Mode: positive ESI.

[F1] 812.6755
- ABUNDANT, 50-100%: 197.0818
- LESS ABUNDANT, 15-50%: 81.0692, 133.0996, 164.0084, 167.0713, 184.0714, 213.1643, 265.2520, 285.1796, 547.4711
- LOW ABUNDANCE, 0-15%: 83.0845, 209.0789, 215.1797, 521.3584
By mass alone: 83.0845 C6H11+, 81.0692 C6H9+. Retention 7.5 min.

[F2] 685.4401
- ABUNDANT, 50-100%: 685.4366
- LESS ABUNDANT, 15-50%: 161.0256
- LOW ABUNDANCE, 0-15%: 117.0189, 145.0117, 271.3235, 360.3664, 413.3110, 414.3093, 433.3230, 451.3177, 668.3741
Best ion formula, uncertain: C42H63NaO4P+. This ion alone may not settle the call. Retention 11.7 min.

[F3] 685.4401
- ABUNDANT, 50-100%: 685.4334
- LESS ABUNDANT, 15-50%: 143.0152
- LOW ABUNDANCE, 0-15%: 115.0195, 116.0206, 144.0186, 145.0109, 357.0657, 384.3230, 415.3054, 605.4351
Composition C42H63NaO4P+; not identified further. This ion alone may not settle the call. Retention 11.1 min.

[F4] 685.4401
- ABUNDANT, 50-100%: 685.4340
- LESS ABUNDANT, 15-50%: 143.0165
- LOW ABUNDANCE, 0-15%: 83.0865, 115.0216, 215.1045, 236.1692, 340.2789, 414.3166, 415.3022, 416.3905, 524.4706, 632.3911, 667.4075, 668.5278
Composition C42H63NaO4P+; not identified further. This ion alone may not settle the call. Retention 11.1 min.

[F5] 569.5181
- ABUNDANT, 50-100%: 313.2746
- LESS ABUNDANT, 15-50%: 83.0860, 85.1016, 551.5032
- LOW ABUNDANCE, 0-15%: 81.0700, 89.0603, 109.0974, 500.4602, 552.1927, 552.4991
Precursor loses H2O to 551.5032. Likely formula C35H68O5 ([M+H]+, ion C35H69O5+). Class: Glycerolipids. Estimated probability 0.93. Retention 7.0 min.

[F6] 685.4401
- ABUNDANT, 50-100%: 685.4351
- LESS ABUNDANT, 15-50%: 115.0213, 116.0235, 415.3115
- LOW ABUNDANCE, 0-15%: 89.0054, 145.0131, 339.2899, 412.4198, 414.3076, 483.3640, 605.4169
Composition C42H63NaO4P+; not identified further. This ion alone may not settle the call. Retention 10.8 min.

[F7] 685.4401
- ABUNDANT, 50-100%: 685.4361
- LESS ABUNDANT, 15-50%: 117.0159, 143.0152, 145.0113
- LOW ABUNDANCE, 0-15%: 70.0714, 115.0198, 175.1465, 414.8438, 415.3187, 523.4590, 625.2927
Best ion formula, uncertain: C42H63NaO4P+. This ion alone may not settle the call. Retention 11.7 min.

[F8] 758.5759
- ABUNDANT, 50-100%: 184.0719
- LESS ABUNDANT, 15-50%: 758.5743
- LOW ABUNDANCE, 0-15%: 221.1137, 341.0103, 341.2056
Likely formula C42H80NO8P ([M+H]+, ion C42H81NO8P+). Estimated probability 0.94. Retention 9.7 min.

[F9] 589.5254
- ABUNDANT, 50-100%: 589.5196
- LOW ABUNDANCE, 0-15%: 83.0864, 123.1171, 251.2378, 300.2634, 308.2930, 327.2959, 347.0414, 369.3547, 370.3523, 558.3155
By mass alone: 123.1171 C9H15+, 83.0864 C6H11+. Retention 6.9 min.

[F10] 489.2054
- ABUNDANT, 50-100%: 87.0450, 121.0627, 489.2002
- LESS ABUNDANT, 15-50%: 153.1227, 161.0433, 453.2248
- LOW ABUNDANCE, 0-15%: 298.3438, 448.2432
Precursor loses HCl to 453.2248. By mass alone: 87.0450 C4H7O2+. Retention 11.6 min.

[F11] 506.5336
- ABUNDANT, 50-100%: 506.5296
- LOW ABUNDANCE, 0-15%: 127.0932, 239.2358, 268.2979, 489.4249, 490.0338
Likely formula C34H67NO ([M+H]+, ion C34H68NO+). Estimated probability 0.72. Retention 6.9 min.
Ranked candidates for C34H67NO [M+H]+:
N-[(Z)-octadec-9-enyl]hexadecanamide, CCCCCCCCC=CCCCCCCCCNC(=O)CCCCCCCCCCCCCCC, p=0.48
not listed, p=0.52

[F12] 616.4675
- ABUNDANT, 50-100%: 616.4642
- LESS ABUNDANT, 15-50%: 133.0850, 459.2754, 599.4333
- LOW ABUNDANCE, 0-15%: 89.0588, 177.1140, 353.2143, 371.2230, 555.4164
Precursor loses NH3 to 599.4333. Composition C30H66NO11+; not identified further. Class: Organooxygen compounds. Estimated probability 0.98. Retention 7.5 min.

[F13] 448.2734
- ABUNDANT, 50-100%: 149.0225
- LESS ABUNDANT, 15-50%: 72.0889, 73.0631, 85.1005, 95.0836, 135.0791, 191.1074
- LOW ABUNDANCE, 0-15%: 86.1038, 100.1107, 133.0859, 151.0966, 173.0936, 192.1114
Best ion formula, uncertain: C25H38NO6+. Estimated probability 0.71. Retention 9.9 min.
Ranked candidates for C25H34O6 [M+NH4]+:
Budesonide, CCCC1OC2CC3C4CCC5=CC(=O)C=CC5(C)C4C(O)CC3(C)C2(C(=O)CO)O1, p=0.30
not listed, p=0.70

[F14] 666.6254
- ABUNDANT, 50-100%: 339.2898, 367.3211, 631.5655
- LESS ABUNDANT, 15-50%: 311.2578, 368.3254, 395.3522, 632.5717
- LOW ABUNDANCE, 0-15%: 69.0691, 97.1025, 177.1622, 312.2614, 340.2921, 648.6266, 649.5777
By mass alone: 69.0691 C5H9+. Formula candidates: C45H80NO2+ 0.77. If right, neutral C45H76O2, [M+NH4]+. Retention 7.1 min.

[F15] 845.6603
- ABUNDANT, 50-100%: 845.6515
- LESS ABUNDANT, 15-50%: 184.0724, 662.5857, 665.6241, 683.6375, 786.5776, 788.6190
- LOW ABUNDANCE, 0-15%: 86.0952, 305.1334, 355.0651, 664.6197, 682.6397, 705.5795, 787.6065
Precursor loses C3H9N to 786.5776. Best ion formula, uncertain: C48H91N2NaO6P+. Estimated probability 0.58. Retention 6.9 min.

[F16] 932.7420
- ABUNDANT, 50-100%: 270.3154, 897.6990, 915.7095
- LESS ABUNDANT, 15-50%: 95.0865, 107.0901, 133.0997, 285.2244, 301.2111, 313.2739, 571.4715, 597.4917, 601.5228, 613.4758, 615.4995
Precursor loses NH3 to 915.7095, H2O + NH3 to 897.6990. By mass alone: 95.0865 C7H11+. Retention 7.1 min.

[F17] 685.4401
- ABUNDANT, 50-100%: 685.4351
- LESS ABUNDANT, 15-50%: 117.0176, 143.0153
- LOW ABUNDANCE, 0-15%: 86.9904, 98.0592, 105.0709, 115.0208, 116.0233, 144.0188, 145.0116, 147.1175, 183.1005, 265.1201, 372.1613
Composition C42H63NaO4P+; not identified further. This ion alone may not settle the call. Retention 11.4 min.

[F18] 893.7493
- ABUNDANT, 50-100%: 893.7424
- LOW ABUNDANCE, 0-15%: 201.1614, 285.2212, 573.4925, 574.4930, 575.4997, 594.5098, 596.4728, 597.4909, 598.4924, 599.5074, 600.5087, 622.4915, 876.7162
Precursor loses NH3 to 876.7162. Composition C57H98NO6+; not identified further. Class: Glycerolipids. What was isolated is the M+1 isotope of that ion. Estimated probability 0.91. Retention 7.6 min.

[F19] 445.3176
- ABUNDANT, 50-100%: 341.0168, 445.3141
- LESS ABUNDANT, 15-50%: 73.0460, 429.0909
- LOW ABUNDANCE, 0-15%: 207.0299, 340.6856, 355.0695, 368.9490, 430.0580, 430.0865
Likely siloxane background ion. Estimated probability 0.95. Retention 7.3 min.

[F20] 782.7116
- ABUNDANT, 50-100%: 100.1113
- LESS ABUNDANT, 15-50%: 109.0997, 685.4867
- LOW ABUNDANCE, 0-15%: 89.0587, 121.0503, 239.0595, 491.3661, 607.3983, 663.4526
By mass alone: 100.1113 C6H14N+, 89.0587 C4H9O2+. Retention 11.1 min.

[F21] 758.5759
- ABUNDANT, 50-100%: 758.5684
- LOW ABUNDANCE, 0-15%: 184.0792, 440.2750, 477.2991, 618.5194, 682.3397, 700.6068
Best ion formula, uncertain: C42H81NO8P+. A better scan would help confirm this. Retention 10.6 min.

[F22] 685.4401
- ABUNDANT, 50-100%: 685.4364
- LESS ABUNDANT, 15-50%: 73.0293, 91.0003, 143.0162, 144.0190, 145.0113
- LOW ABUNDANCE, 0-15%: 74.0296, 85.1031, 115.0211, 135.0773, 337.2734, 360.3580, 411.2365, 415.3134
Best ion formula, uncertain: C42H63NaO4P+. This ion alone may not settle the call. Retention 12.0 min.

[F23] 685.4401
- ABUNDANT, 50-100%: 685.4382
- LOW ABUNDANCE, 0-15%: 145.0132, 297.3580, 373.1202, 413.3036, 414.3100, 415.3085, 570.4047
Composition C42H63NaO4P+; not identified further. This ion alone may not settle the call. Retention 10.8 min.

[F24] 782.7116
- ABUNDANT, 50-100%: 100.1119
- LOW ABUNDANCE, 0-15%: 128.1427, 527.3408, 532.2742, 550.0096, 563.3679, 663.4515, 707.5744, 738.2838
By mass alone: 128.1427 C8H18N+, 100.1119 C6H14N+. Retention 12.1 min.

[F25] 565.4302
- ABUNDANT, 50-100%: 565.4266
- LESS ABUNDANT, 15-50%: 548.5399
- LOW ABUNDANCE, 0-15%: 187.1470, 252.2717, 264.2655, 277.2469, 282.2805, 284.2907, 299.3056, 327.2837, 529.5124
Best ion formula, uncertain: C32H62NaO4S+. This ion alone may not settle the call. Retention 6.9 min.

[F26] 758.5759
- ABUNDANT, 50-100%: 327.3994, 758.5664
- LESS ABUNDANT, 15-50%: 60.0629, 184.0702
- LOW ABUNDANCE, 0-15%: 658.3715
Best ion formula, uncertain: C42H81NO8P+. Retention 9.7 min.

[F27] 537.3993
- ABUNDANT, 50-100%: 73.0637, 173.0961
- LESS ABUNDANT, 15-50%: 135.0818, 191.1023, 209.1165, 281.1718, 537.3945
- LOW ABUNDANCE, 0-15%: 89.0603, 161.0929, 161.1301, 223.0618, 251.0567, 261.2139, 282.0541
Best ion formula, uncertain: C35H53O4+. A better scan would help confirm this. Estimated probability 0.70. Retention 8.7 min.

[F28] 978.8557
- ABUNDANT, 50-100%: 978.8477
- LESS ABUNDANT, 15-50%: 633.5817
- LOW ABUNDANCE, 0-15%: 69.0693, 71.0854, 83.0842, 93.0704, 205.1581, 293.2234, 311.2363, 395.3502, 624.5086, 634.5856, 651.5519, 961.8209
Precursor loses NH3 to 961.8209. Best ion formula, uncertain: C63H112NO6+. Retention 8.1 min.

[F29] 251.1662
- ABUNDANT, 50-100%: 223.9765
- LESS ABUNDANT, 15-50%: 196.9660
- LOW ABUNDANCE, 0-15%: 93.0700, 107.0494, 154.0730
By mass alone: 107.0494 C7H7O+, 93.0700 C7H9+. Retention 12.2 min.

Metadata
Acquired on: 6560 Q-TOF LC/MS
Study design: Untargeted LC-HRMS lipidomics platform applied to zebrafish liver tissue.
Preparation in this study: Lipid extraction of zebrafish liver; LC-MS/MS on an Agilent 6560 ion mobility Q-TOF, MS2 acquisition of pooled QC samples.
Run type: pooled QC
Title: Lipidomics of zebrafish liver tissues
